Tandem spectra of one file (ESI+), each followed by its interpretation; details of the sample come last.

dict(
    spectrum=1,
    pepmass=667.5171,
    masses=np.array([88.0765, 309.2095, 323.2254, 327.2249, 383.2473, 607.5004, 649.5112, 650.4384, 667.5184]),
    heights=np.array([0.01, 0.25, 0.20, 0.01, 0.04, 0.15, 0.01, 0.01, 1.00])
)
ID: Ranked ion formulas (unconfirmed): C38H72N2O5P+ (96% of fragment height). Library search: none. It comes off at 3.2 min.

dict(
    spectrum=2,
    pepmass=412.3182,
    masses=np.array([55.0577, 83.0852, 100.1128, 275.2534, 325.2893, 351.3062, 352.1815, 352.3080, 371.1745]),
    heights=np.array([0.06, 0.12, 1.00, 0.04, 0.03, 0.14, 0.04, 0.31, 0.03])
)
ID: Small ions: 100.1128 C6H14N+, 83.0852 C6H11+. Ranked ion formulas (unconfirmed): C22H42N3O4+ (61% of fragment height). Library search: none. It comes off at 3.1 min.

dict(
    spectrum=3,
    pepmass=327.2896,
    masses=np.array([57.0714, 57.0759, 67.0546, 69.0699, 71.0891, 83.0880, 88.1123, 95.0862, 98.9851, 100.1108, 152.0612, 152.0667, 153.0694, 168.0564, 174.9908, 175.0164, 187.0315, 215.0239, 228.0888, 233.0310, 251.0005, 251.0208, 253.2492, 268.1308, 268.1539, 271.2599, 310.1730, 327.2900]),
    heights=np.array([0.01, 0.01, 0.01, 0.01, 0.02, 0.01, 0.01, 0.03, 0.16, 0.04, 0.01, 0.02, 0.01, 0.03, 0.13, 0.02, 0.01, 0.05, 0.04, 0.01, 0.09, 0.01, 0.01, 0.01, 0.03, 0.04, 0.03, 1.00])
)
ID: Best ion formula, uncertain: C20H39O3+. Another ion of the same compound would help confirm this. It comes off at 3.1 min.

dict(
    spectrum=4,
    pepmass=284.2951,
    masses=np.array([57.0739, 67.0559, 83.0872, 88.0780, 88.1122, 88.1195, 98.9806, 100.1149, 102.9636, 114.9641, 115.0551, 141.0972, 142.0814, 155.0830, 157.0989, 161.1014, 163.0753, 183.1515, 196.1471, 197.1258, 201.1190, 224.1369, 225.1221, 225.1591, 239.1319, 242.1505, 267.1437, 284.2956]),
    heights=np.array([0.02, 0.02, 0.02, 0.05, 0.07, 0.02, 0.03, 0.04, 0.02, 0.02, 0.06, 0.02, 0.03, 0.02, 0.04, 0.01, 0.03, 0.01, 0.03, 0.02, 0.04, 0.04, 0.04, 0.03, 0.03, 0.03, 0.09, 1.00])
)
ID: Likely formula C18H37NO ([M+H]+, ion C18H38NO+). It comes off at 3.4 min.

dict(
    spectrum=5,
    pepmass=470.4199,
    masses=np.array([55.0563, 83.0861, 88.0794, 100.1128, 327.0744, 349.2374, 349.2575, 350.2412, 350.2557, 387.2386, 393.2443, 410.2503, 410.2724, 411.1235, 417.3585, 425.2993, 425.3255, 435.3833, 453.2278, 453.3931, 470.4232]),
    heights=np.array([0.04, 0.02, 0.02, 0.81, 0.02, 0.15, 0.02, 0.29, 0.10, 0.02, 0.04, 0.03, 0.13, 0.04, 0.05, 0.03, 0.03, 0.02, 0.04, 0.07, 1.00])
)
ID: The ion is C28H56NO4+. A better scan would help confirm this. It comes off at 3.4 min.
Annotated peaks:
  453.3931 = C28H53O4+ (NH3 lost)
  470.4232 = precursor

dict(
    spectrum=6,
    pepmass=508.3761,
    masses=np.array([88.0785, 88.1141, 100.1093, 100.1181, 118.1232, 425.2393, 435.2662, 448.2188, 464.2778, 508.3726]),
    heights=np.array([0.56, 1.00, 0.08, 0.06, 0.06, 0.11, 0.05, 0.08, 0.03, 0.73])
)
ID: Best ion formula, uncertain: C28H55KNO4+. Another ion of the same compound would help confirm this. It comes off at 3.3 min.

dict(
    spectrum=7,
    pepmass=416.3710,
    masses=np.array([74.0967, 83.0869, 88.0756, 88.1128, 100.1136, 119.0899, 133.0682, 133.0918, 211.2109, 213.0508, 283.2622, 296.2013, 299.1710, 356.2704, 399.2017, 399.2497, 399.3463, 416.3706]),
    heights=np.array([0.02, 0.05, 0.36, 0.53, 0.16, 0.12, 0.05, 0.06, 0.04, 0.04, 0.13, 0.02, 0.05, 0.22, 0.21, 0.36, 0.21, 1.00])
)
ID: Losses from the precursor: NH3 to 399.3463. Small ions: 88.1128 C5H14N+, 88.0756 C4H10NO+. No formula scored well. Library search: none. It comes off at 3.3 min.

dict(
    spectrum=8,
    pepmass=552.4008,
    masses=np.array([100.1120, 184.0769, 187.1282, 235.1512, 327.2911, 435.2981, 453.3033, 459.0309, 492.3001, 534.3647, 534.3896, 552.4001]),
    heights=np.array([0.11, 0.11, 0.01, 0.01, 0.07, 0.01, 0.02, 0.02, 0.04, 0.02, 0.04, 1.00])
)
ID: Tentatively the lipid LPC 20:0 (C28H58NO7P, [M+H]+). It comes off at 3.2 min.
Annotated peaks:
  100.1120 = C6H14N+
  184.0769 = C12H10NO+
  327.2911 = C20H39O3+
  534.3896 = C28H57NO6P+ (H2O lost)
  552.4001 = precursor

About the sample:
Organism or sample type: Homo sapiens
Sample metadata: treatment: rest; material: plasma; method: reversed-phase LC-MS, positive mode, QTOF; clinical group: scleroderma with PAH
Project: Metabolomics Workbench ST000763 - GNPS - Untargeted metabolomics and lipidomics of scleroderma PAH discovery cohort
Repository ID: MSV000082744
